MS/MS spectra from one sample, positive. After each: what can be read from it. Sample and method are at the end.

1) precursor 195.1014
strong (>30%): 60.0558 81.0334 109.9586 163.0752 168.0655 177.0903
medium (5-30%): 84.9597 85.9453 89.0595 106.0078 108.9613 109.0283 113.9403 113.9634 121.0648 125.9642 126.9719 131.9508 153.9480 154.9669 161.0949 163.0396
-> Ion C11H15O3+, likely [M+H]+ of C11H14O3; structure open. Eluted at 1.2 min.
Peak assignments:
- m/z 81.0334 C5H5O+
- m/z 109.0283 C6H5O2+ (loss of C5H10O)
- m/z 121.0648 C8H9O+ (loss of C3H6O2)
- m/z 163.0752 C10H11O2+ (loss of CH4O)
- m/z 177.0903 C11H13O2+ (loss of H2O)

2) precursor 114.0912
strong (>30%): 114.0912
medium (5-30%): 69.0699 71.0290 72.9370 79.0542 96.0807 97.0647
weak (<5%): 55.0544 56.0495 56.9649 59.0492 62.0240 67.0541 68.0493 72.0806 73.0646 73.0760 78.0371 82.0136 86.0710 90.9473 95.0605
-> [M+H]+ of C6H11NO; best candidate, uncertain: Caprolactam, OC1=NCCCCC1. Eluted at 1.3 min.

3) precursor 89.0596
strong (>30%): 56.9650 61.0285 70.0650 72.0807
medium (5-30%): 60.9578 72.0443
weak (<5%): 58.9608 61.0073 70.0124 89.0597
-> Mass differences fit C2H4 to 61.0285. Fragments with one fitting formula: 61.0285 C2H5O2+. No formula scored well. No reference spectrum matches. Eluted at 1.3 min.

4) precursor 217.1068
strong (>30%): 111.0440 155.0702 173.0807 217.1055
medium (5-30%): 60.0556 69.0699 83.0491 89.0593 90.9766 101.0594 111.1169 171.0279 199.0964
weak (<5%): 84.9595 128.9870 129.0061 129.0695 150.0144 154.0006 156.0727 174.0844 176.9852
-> [M+H]+ of C10H16O5; best candidate, uncertain: Lactone G (AA-DEG), O=C1CCCCC(=O)OCCOCCO1. Eluted at 1.3 min.
Peak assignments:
- m/z 69.0699 C5H9+
- m/z 83.0491 C5H7O+
- m/z 89.0593 C4H9O2+
- m/z 101.0594 C5H9O2+
- m/z 111.0440 C6H7O2+
- m/z 111.1169 C8H15+
- m/z 155.0702 C8H11O3+ (loss of C2H6O2)
- m/z 173.0807 C8H13O4+ (loss of C2H4O)
- m/z 199.0964 C10H15O4+ (loss of H2O)
- m/z 217.1055 C10H17O5+ precursor
Ranked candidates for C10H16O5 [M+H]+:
- Lactone G (AA-DEG), O=C1CCCCC(=O)OCCOCCO1, p=0.60
- none of these, p=0.40

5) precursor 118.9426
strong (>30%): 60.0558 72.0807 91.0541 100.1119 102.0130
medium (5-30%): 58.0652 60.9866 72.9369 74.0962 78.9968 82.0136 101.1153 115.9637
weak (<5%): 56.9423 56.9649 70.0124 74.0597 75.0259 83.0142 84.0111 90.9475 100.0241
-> Mass differences fit CH2O2 to 72.9369. No formula scored well. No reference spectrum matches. Eluted at 1.3 min.

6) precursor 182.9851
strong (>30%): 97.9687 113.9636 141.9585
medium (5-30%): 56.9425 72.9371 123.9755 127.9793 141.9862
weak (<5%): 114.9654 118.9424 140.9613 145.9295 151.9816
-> Reads as inorganic or metal-containing ion. Eluted at 1.3 min.

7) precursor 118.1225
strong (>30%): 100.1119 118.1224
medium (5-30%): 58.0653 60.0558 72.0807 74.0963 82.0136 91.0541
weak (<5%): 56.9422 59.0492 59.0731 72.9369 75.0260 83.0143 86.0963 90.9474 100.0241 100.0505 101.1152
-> Likely N,N-Diethylethanolamine, CCN(CC)CCO (C6H15NO, [M+H]+). Likely class: Organonitrogen compounds. Eluted at 1.3 min.
Peak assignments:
- m/z 58.0653 C3H8N+ (loss of C3H8O)
- m/z 72.0807 C4H10N+ (loss of C2H6O)
- m/z 74.0963 C4H12N+ (loss of C2H4O)
- m/z 86.0963 C5H12N+ (loss of CH4O)
- m/z 100.1119 C6H14N+ (loss of H2O)
- m/z 118.1224 C6H16NO+ precursor
Ranked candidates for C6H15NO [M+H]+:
- N,N-Diethylethanolamine, CCN(CC)CCO, p=0.82
- none of these, p=0.18

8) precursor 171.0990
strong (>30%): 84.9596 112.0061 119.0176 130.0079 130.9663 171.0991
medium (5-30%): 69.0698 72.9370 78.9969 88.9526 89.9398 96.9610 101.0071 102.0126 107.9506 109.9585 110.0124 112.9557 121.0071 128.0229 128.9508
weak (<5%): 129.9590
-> Best ion formula, uncertain: C7H16NaO3+. This ion alone may not settle the call. Much of the strong signal is not assigned to this ion. Eluted at 1.3 min.

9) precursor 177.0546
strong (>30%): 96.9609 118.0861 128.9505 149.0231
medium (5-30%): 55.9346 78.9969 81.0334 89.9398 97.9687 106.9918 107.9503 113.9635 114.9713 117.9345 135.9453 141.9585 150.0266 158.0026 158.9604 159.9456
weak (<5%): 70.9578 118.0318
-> Likely Monoethyl phthalate, CCOC(=O)c1ccccc1C(=O)O or a close isomer (C10H10O4, [M+H-H2O]+). Much of the strong signal is not assigned to this ion. Eluted at 1.3 min.

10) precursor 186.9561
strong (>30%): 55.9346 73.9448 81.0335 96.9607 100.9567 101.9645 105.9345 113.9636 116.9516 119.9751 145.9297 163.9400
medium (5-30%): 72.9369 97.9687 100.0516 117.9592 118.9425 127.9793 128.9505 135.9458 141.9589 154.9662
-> Reads as inorganic or metal-containing ion. Eluted at 1.3 min.

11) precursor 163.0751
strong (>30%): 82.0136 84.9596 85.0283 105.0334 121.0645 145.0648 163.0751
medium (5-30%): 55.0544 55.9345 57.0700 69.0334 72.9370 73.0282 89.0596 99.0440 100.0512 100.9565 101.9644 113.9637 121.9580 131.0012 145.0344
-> Ion C10H11O2+, likely [M+H]+ of C10H10O2; structure open. Eluted at 1.3 min.
Peak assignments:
- m/z 55.0544 C4H7+
- m/z 69.0334 C4H5O+ (loss of C6H6O)
- m/z 73.0282 C3H5O2+ (loss of C7H6)
- m/z 85.0283 C4H5O2+ (loss of C6H6)
- m/z 99.0440 C5H7O2+ (loss of C5H4)
- m/z 105.0334 C7H5O+ (loss of C3H6O)
- m/z 121.0645 C8H9O+ (loss of C2H2O)
- m/z 145.0648 C10H9O+ (loss of H2O)
- m/z 163.0751 C10H11O2+ precursor
Ranked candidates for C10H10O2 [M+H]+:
- Benzoylacetone, CC(=O)CC(=O)c1ccccc1, p=0.47
- 1-(7-methoxycyclohepta-1,3,4,6-tetraen-1-yl)ethanone, COC1=CC=C=CC=C1C(C)=O, p=0.10
- 4,7-bis(ethenyl)-3,8-dioxatricyclo[5.1.0.02,4]oct-5-ene, C=CC12C=CC3(C=C)OC3C1O2, p=0.04
- none of these, p=0.39

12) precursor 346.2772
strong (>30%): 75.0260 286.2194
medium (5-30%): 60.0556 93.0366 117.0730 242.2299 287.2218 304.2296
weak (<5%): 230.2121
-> Mass differences fit C3H6 to 304.2296. Ranked ion formulas (unconfirmed): C19H40NO2S+ (69% of fragment height). The first would be C19H39NO2S as [M+H]+. If C19H40NO2S+: assigned ions: 304.2296 C16H34NO2S+, 286.2194 C16H32NOS+, 117.0730 C6H13S+, 93.0366 C3H9OS+, 75.0260 C3H7S+. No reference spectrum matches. Eluted at 1.3 min.

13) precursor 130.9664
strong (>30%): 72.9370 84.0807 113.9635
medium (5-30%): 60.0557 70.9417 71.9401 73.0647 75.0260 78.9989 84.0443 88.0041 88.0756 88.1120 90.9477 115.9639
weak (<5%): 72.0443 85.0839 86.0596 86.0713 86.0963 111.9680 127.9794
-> Likely iron adduct ion: FeC2H5NO2+. Eluted at 1.4 min.

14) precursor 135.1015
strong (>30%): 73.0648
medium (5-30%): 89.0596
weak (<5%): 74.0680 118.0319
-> Likely 2-(2-Ethoxyethoxy)ethanol, CCOCCOCCO (C6H14O3, [M+H]+). Eluted at 1.4 min.
Peak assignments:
- m/z 73.0648 C4H9O+ (*CCOCC)
- m/z 89.0596 C4H9O2+ (loss of C2H6O)
Ranked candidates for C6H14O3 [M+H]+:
- 2-(2-Ethoxyethoxy)ethanol, CCOCCOCCO, p=0.80
- none of these, p=0.20

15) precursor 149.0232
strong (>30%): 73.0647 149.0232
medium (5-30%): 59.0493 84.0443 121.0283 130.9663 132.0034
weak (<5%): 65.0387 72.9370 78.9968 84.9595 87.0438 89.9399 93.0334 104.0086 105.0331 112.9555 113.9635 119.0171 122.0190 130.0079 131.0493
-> The ion is C8H5O3+. A better scan would help confirm this. Eluted at 1.4 min.

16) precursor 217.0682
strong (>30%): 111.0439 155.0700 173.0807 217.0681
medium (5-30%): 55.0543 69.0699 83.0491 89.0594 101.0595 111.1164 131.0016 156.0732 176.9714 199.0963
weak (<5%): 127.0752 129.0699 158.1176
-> The ion is C7H14NaO6+. This ion alone may not settle the call. Eluted at 1.4 min.

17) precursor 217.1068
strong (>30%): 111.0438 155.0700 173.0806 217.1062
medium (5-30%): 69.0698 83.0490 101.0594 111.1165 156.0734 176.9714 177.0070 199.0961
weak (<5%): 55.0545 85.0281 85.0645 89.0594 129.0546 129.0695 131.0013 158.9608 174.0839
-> [M+H]+ of C10H16O5; best candidate, uncertain: Lactone G (AA-DEG), O=C1CCCCC(=O)OCCOCCO1. Eluted at 1.5 min.
Peak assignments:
- m/z 69.0698 C5H9+
- m/z 83.0490 C5H7O+
- m/z 85.0281 C4H5O2+
- m/z 89.0594 C4H9O2+
- m/z 101.0594 C5H9O2+
- m/z 111.0438 C6H7O2+
- m/z 111.1165 C8H15+
- m/z 155.0700 C8H11O3+ (loss of C2H6O2)
- m/z 173.0806 C8H13O4+ (loss of C2H4O)
- m/z 199.0961 C10H15O4+ (loss of H2O)
- m/z 217.1062 C10H17O5+ precursor
Ranked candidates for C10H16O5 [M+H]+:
- Lactone G (AA-DEG), O=C1CCCCC(=O)OCCOCCO1, p=0.61
- none of these, p=0.39

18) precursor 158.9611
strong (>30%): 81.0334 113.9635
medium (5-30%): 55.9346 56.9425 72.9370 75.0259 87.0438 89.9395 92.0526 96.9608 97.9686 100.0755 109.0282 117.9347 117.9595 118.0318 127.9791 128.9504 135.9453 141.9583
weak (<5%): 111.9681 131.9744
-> Reads as inorganic or metal-containing ion. Eluted at 1.5 min.

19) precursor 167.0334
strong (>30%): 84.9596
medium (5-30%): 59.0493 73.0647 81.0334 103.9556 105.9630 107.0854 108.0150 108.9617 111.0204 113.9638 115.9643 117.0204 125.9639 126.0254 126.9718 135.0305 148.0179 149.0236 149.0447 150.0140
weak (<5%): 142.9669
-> Best ion formula, uncertain: C8H7O4+. A better scan would help confirm this. Much of the strong signal is not assigned to this ion. Eluted at 1.5 min.

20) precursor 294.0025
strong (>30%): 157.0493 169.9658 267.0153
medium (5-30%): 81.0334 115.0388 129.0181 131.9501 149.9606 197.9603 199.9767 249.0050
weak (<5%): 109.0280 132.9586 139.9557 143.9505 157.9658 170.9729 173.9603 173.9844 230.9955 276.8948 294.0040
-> Likely iron adduct ion: FeC8H14O8+. Eluted at 1.5 min.

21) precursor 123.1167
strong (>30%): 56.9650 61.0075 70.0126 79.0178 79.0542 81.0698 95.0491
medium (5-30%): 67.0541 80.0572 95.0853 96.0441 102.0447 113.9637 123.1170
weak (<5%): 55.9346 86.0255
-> The ion is C9H15+. May be an in-source fragment. Eluted at 1.5 min.

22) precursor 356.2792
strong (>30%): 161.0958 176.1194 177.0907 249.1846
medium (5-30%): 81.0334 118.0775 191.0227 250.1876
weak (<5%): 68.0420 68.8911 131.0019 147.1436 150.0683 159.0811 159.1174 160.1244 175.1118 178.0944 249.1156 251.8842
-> [M+NH4]+ of C20H34O4; best candidate, uncertain: 1,4-bis(2-tert-butylperoxypropan-2-yl)benzene, CC(C)(C)OOC(C)(C)c1ccc(C(C)(C)OOC(C)(C)C)cc1. Eluted at 1.6 min.
Peak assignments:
- m/z 81.0334 C5H5O+
- m/z 118.0775 C9H10+•
- m/z 161.0958 C11H13O+
- m/z 175.1118 C12H15O+
- m/z 176.1194 C12H16O+•
- m/z 177.0907 C11H13O2+
Ranked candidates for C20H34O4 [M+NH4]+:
- 1,4-bis(2-tert-butylperoxypropan-2-yl)benzene, CC(C)(C)OOC(C)(C)c1ccc(C(C)(C)OOC(C)(C)C)cc1, p=0.56
- none of these, p=0.44

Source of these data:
Listed for the study as a whole: Aspergillaceae sp., Meruliaceae sp.
MS platform: Q Exactive Plus
Method: reverse phase LC-MS/MS, Q Exactive Plus
Material: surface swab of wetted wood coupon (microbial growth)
Extract: ethanol swab extract
Project: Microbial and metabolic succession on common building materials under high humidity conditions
Keywords: metabolomics, built environment, wood
